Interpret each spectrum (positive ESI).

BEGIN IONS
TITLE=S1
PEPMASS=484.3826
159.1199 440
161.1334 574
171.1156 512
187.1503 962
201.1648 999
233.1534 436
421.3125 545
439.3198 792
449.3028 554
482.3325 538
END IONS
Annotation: Formula: undetermined. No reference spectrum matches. Retention 6.5 min.

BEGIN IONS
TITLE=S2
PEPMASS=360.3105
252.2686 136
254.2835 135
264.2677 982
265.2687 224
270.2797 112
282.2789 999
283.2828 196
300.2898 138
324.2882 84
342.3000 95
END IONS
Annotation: Tentatively the lipid Cer 20:0;O3 (C20H41NO4, [M+H]+). Retention 6.6 min.
Peaks:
- 252.2686 = C17H34N+
- 254.2835 = C17H36N+
- 264.2677 = C18H34N+ (C2H8O4 lost)
- 282.2789 = C18H36NO+ (C2H6O3 lost)
- 300.2898 = C18H38NO2+ (C2H4O2 lost)
- 324.2882 = C20H38NO2+ (2 H2O lost)
- 342.3000 = C20H40NO3+ (H2O lost)

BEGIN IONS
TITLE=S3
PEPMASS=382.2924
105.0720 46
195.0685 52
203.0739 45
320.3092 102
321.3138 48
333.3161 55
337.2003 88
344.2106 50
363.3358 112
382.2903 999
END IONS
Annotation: Ion formula C20H41NNaO4+; adduct and structure open. Another ion of the same compound would help confirm this. Retention 6.6 min.

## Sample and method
Organism or sample type: Mus musculus
Instrument: impact
Sample: method: C18 RP-UHPLC, Bruker Maxis Impact, positive ESI; extract: methanol-water (1:1); material: caecum tissue; health: healthy
Project: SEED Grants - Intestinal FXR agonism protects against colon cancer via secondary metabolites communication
